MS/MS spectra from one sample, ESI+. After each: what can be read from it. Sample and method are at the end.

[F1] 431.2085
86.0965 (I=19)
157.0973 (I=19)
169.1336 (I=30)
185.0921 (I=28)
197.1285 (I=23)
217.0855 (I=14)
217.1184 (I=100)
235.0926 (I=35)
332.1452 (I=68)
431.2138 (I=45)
Low-mass fragments fit 157.0973 C7H13N2O2+, 86.0965 C5H12N+. Commonly read as 86.0965 (leucine or isoleucine immonium), though other structures fit. Formula: undetermined. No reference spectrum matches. RT 31 s.

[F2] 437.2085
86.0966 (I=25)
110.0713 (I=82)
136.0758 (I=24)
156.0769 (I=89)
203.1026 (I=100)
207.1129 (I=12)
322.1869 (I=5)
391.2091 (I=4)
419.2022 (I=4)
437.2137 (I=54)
Low-mass fragments fit 136.0758 C8H10NO+, 110.0713 C5H8N3+, 86.0966 C5H12N+. Commonly read as 136.0758 (tyrosine immonium), 110.0713 (histidine immonium), 86.0966 (leucine or isoleucine immonium), though other structures fit. Formula: undetermined. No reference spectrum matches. RT 34 s.

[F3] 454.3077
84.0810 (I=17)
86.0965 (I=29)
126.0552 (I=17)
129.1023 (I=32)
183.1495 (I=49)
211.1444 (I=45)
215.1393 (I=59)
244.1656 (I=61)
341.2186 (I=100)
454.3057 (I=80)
Low-mass fragments fit 129.1023 C6H13N2O+, 126.0552 C6H8NO2+, 86.0965 C5H12N+, 84.0810 C5H10N+. Commonly read as 86.0965 (leucine or isoleucine immonium), 84.0810 (lysine or pipecolate immonium), though other structures fit. Formula: undetermined. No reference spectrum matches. RT 35 s.

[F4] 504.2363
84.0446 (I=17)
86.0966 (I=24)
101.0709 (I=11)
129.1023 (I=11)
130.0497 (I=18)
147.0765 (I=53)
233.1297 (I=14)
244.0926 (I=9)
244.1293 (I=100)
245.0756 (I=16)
Low-mass fragments fit 147.0765 C5H11N2O3+, 130.0497 C5H8NO3+, 129.1023 C6H13N2O+, 101.0709 C4H9N2O+, 86.0966 C5H12N+, 84.0446 C4H6NO+. Commonly read as 86.0966 (leucine or isoleucine immonium), 84.0446 (glutamate or glutamine fragment), though other structures fit. Formula: undetermined. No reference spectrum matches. RT 35 s.

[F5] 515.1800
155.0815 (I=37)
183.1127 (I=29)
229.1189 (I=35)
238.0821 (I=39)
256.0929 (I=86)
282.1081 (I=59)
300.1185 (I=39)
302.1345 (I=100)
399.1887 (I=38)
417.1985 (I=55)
Formula: undetermined. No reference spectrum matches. RT 37 s.

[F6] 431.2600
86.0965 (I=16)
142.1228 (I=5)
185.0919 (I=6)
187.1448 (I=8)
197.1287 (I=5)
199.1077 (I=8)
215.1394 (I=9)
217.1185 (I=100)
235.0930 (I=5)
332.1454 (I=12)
Low-mass fragments fit 142.1228 C8H16NO+, 86.0965 C5H12N+. Commonly read as 86.0965 (leucine or isoleucine immonium), though other structures fit. Formula candidates: C17H39N2O10+ (91% of fragment height). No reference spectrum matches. RT 40 s.

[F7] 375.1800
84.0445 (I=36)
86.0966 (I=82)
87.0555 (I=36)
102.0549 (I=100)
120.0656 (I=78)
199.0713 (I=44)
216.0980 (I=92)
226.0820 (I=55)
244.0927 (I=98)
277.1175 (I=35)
Low-mass fragments fit 120.0656 C4H10NO3+, 102.0549 C4H8NO2+, 87.0555 C3H7N2O+, 86.0966 C5H12N+, 84.0445 C4H6NO+. Commonly read as 86.0966 (leucine or isoleucine immonium), 84.0445 (glutamate or glutamine fragment), though other structures fit. Formula: undetermined. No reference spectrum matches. RT 48 s.

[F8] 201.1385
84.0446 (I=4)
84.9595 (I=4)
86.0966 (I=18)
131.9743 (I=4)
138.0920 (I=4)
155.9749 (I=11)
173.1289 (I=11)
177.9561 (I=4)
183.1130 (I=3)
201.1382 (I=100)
Formula: undetermined. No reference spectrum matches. RT 51 s.

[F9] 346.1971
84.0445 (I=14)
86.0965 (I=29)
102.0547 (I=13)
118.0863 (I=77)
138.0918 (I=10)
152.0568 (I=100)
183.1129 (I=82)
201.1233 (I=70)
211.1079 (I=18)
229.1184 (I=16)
The ion is C15H28N3O6+. Class: Polypeptides. (p = 1.00). RT 55 s.
Annotated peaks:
229.1184 C10H17N2O4+
211.1079 C10H15N2O3+
201.1233 C9H17N2O3+
183.1129 C9H15N2O2+
138.0918 C8H12NO+
118.0863 C5H12NO2+
102.0547 C4H8NO2+
86.0965 C5H12N+
84.0445 C4H6NO+

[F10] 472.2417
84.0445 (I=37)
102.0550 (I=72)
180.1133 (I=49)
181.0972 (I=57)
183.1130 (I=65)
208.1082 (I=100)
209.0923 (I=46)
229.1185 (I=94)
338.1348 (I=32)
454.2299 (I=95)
C20H34N5O8+; most likely C20H33N5O8 as [M+H]+. No structure assigned. (p = 0.72). RT 65 s.
Annotated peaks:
454.2299 C20H32N5O7+ loss of H2O
338.1348 C15H20N3O6+
229.1185 C10H17N2O4+
209.0923 C10H13N2O3+
208.1082 C10H14N3O2+
183.1130 C9H15N2O2+
181.0972 C9H13N2O2+
180.1133 C9H14N3O+
102.0550 C4H8NO2+
84.0445 C4H6NO+
Chance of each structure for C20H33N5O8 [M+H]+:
CC(C)C(NC(=O)C(CCC(=O)O)NC(=O)C1CCCN1C(=O)C(N)CCC(N)=O)C(=O)O (in silico), p=0.13
CC(C)C(NC(=O)C(CCC(=O)O)NC(=O)C(CCC(N)=O)NC(=O)C1CCCN1)C(=O)O (in silico), p=0.03
not listed, p=0.84

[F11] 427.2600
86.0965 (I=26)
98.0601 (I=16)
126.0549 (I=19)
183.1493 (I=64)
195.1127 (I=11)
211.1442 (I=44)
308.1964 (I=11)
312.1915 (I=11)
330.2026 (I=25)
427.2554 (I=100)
Low-mass fragments fit 98.0601 C5H8NO+, 86.0965 C5H12N+. Commonly read as 86.0965 (leucine or isoleucine immonium), though other structures fit. Formula: undetermined. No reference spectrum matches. RT 72 s.

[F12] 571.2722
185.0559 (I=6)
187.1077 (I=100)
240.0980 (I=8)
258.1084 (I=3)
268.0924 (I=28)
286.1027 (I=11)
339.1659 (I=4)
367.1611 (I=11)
C24H39N6O10+; most likely C24H38N6O10 as [M+H]+. No structure assigned. (p = 0.83). RT 84 s.
Annotated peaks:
286.1027 C11H16N3O6+
268.0924 C11H14N3O5+
240.0980 C10H14N3O4+
187.1077 C8H15N2O3+
185.0559 C7H9N2O4+

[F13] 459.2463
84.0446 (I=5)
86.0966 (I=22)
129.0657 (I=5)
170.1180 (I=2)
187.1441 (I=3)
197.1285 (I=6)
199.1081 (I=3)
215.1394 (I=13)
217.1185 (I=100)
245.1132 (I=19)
Tentative composition C20H35N4O8+. This ion alone may not settle the call. (p = 0.59). RT 89 s.
Annotated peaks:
245.1132 C10H17N2O5+
217.1185 C9H17N2O4+
215.1394 C10H19N2O3+
197.1285 C10H17N2O2+
129.0657 C5H9N2O2+
86.0966 C5H12N+
84.0446 C4H6NO+

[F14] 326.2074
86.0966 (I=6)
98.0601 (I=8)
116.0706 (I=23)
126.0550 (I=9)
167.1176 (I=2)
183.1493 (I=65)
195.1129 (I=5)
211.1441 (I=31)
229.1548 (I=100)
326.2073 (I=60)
[M+H]+ of C16H27N3O4; a weak lead is Pro-Pro-Ile, CCC(C)C(NC(=O)C1CCCN1C(=O)C1CCCN1)C(=O)O or something close to it. (p = 0.51). RT 104 s.
Annotated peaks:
326.2073 precursor
229.1548 C11H21N2O3+ loss of C5H7NO
211.1441 C11H19N2O2+
195.1129 C10H15N2O2+
183.1493 C10H19N2O+
126.0550 C6H8NO2+
116.0706 C5H10NO2+
98.0601 C5H8NO+
86.0966 C5H12N+
Chance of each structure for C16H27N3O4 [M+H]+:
Pro-Ile-Pro, CCC(C)C(NC(=O)C1CCCN1)C(=O)N1CCCC1C(=O)O, p=0.20
Pro-Pro-Ile, CCC(C)C(NC(=O)C1CCCN1C(=O)C1CCCN1)C(=O)O, p=0.11
Pro-Leu-Pro, CC(C)CC(NC(=O)C1CCCN1)C(=O)N1CCCC1C(=O)O, p=0.08
Pro-Pro-Leu, CC(C)CC(NC(=O)C1CCCN1C(=O)C1CCCN1)C(=O)O, p=0.05
not listed, p=0.56

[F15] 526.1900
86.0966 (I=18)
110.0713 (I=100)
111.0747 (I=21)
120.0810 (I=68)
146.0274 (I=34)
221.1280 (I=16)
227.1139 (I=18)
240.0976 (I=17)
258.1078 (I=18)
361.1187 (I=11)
Low-mass fragments fit 120.0810 C8H10N+, 110.0713 C5H8N3+, 86.0966 C5H12N+. Commonly read as 120.0810 (phenylalanine immonium), 110.0713 (histidine immonium), 86.0966 (leucine or isoleucine immonium), though other structures fit. Formula: undetermined. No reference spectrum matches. RT 113 s.

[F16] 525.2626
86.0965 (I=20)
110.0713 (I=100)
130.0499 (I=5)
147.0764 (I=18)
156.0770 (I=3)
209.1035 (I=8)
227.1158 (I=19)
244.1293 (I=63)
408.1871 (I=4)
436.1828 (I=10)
Low-mass fragments fit 147.0764 C5H11N2O3+, 110.0713 C5H8N3+, 86.0965 C5H12N+. Commonly read as 110.0713 (histidine immonium), 86.0965 (leucine or isoleucine immonium), though other structures fit. Formula: undetermined. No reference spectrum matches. RT 118 s.

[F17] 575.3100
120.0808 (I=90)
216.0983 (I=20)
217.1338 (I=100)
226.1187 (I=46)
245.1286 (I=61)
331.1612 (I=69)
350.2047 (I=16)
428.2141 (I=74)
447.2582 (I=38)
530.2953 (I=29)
Low-mass fragments fit 120.0808 C8H10N+. Commonly read as 120.0808 (phenylalanine immonium), though other structures fit. Formula: undetermined. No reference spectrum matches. RT 121 s.

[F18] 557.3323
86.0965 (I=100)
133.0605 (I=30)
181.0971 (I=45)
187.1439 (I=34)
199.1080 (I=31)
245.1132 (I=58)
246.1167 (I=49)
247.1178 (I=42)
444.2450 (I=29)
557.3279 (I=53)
C25H45N6O8+; most likely C25H44N6O8 as [M+H]+. No structure assigned. This scan alone may not settle the call. (p = 0.74). RT 125 s.
Annotated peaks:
557.3279 precursor
444.2450 C19H34N5O7+
245.1132 C10H17N2O5+
199.1080 C9H15N2O3+
187.1439 C9H19N2O2+
181.0971 C9H13N2O2+
133.0605 C4H9N2O3+
86.0965 C5H12N+

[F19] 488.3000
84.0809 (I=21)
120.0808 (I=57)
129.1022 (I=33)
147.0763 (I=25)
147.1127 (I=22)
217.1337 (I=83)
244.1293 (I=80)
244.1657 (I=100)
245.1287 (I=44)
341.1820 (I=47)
Low-mass fragments fit 147.1127 C6H15N2O2+, 147.0763 C5H11N2O3+, 120.0808 C8H10N+, 84.0809 C5H10N+. Commonly read as 120.0808 (phenylalanine immonium), 84.0809 (lysine or pipecolate immonium), though other structures fit. Formula: undetermined. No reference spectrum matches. RT 126 s.

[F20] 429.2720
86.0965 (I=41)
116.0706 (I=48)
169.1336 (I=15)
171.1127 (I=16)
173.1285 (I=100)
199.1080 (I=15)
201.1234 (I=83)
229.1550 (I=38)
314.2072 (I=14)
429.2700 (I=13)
C20H37N4O6+; most likely C20H36N4O6 as [M+H]+. No structure assigned. (p = 0.81). RT 130 s.
Annotated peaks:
429.2700 precursor
314.2072 C15H28N3O4+
229.1550 C11H21N2O3+
201.1234 C9H17N2O3+
199.1080 C9H15N2O3+
173.1285 C8H17N2O2+
171.1127 C8H15N2O2+
169.1336 C9H17N2O+
116.0706 C5H10NO2+
86.0965 C5H12N+

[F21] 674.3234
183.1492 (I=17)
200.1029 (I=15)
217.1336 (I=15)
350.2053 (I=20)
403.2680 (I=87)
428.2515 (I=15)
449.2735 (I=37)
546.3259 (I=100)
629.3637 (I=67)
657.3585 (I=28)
Formula: undetermined. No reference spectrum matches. RT 131 s.

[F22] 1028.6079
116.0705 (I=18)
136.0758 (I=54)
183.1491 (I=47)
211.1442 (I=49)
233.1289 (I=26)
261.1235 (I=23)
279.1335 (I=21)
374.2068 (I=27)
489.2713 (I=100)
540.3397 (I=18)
Low-mass fragments fit 136.0758 C8H10NO+, 116.0705 C5H10NO2+. Commonly read as 136.0758 (tyrosine immonium), though other structures fit. Formula: undetermined. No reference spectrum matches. RT 139 s.

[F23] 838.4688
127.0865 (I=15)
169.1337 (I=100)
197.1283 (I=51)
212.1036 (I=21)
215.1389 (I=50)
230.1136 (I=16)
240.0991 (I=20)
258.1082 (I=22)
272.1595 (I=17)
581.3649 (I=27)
[M+H]+ of C38H63N9O12; a weak lead is CC(C)CC(NC(=O)C(NC(=O)C1CCCN1C(=O)C(CCC(=O)O)NC(=O)C(N)CCC(N)=O)C(C)C)C(=O)NCC(=O)N1CCCC1C(=O)NC(C(=O)O)C(C)C or something close to it. (p = 0.51). RT 151 s.
Annotated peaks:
258.1082 C10H16N3O5+
230.1136 C9H16N3O4+
215.1389 C10H19N2O3+
212.1036 C9H14N3O3+
197.1283 C10H17N2O2+
169.1337 C9H17N2O+
127.0865 C6H11N2O+
Chance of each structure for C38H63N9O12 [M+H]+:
CC(C)CC(NC(=O)C(NC(=O)C1CCCN1C(=O)C(CCC(=O)O)NC(=O)C(N)CCC(N)=O)C(C)C)C(=O)NCC(=O)N1CCCC1C(=O)NC(C(=O)O)C(C)C, p=0.38
not listed, p=0.62

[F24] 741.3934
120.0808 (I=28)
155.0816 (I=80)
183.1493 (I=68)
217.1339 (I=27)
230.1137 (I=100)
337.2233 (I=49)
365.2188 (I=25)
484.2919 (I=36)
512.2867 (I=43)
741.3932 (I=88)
C36H53N8O9+; most likely C36H52N8O9 as [M+H]+. No structure assigned. (p = 0.85). RT 154 s.
Annotated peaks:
741.3932 precursor
230.1137 C9H16N3O4+
217.1339 C13H17N2O+
183.1493 C10H19N2O+
155.0816 C7H11N2O2+
120.0808 C8H10N+
Chance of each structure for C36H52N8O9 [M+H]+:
CCC(C)C(NC(=O)C1CCCN1C(=O)CNC(=O)C1CCCN1C(=O)C(N)Cc1ccccc1)C(=O)N1CCCC1C(=O)NC(CC(N)=O)C(=O)O, p=0.47
not listed, p=0.53

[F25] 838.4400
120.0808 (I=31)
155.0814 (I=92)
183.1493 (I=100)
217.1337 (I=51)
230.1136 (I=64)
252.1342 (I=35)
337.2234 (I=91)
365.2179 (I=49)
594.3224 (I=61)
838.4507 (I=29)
Low-mass fragments fit 120.0808 C8H10N+. Commonly read as 120.0808 (phenylalanine immonium), though other structures fit. Formula: undetermined. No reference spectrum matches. RT 154 s.

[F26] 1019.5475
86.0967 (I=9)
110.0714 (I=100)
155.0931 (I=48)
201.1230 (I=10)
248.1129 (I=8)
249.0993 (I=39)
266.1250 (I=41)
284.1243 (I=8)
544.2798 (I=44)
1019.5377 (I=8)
Low-mass fragments fit 86.0967 C5H12N+. Formula: undetermined. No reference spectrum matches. RT 156 s.

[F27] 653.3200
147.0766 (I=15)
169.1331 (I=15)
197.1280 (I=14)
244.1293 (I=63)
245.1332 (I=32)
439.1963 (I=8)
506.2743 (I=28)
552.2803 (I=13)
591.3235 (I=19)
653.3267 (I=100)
Low-mass fragments fit 147.0766 C5H11N2O3+. Formula: undetermined. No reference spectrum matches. RT 157 s.

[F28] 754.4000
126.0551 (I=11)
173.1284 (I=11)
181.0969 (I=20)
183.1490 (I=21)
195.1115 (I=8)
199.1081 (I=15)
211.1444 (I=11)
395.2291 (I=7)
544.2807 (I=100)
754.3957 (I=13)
Low-mass fragments fit 126.0551 C6H8NO2+. Formula: undetermined. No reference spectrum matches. RT 164 s.

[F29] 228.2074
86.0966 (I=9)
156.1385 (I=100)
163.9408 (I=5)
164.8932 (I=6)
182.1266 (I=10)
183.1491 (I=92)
Tentative composition C12H26N3O+. (p = 0.85). RT 173 s.
Annotated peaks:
183.1491 C10H19N2O+ loss of C2H7N
156.1385 C9H18NO+ loss of C3H8N2
86.0966 C5H12N+

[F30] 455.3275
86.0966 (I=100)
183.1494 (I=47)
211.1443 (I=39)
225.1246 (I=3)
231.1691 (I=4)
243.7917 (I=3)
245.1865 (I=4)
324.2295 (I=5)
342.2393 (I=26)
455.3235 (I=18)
Formula candidates: C28H43N2O3+ (65% of fragment height). If right, neutral C28H42N2O3, [M+H]+. Assuming C28H43N2O3+: peaks explained: 211.1443 C11H19N2O2+, 183.1494 C10H19N2O+, 86.0966 C5H12N+. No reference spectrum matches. RT 178 s.

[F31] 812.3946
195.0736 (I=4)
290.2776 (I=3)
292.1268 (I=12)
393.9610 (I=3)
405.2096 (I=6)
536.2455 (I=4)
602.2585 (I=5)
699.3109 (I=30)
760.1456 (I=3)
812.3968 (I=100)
[M+Na]+ of C41H55N7O9; a weak lead is CCC(C)C(NC(=O)C1CCCN1C(=O)CNC(=O)C1CCCN1C(=O)C(Cc1ccccc1)NC(=O)C1CCCN1C(=O)C(N)Cc1ccc(O)cc1)C(=O)O or something close to it. (p = 0.52). RT 180 s.
Annotated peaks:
812.3968 precursor
195.0736 C7H12N2NaO3+
Chance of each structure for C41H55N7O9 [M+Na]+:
CCC(C)C(NC(=O)C1CCCN1C(=O)CNC(=O)C1CCCN1C(=O)C(Cc1ccccc1)NC(=O)C1CCCN1C(=O)C(N)Cc1ccc(O)cc1)C(=O)O, p=0.52
CC(C)CC(NC(=O)C1CCCN1C(=O)CNC(=O)C1CCCN1C(=O)C(Cc1ccccc1)NC(=O)C1CCCN1C(=O)C(N)Cc1ccc(O)cc1)C(=O)O (in silico), p=0.04
not listed, p=0.44

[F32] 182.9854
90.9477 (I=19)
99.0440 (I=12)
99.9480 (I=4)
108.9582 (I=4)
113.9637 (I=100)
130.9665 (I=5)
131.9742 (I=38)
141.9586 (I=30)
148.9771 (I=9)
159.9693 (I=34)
Reads as inorganic or metal-containing ion. (p = 0.80). RT 266 s.

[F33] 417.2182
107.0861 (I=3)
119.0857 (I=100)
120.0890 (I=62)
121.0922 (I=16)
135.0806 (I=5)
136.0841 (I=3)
Formula candidates: C26H29N2O3+ (84% of fragment height). If right, neutral C26H28N2O3, [M+H]+. Assuming C26H29N2O3+: peaks explained: 135.0806 C9H11O+, 119.0857 C9H11+. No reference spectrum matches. RT 290 s.

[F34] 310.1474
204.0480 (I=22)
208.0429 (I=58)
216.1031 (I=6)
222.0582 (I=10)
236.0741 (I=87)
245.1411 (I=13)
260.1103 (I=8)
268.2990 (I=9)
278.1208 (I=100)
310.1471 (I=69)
Tentative composition C16H24NO3S+. (p = 0.51). RT 309 s.
Annotated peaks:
310.1471 precursor
278.1208 C15H20NO2S+ loss of CH4O
260.1103 C15H18NOS+ loss of CH6O2
245.1411 C15H19NO2+•
236.0741 C12H14NO2S+ loss of C4H10O
222.0582 C11H12NO2S+ loss of C5H12O
216.1031 C13H14NO2+ loss of C3H10OS
208.0429 C10H10NO2S+

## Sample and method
The study covers: Pseudomonas, Bacillus
Acquired on: Q Exactive
Study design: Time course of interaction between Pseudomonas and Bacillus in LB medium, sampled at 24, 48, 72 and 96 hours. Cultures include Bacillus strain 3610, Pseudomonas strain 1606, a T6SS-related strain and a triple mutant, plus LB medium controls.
Time: 48 hours
Study: Pseud Bac timecourse
Repository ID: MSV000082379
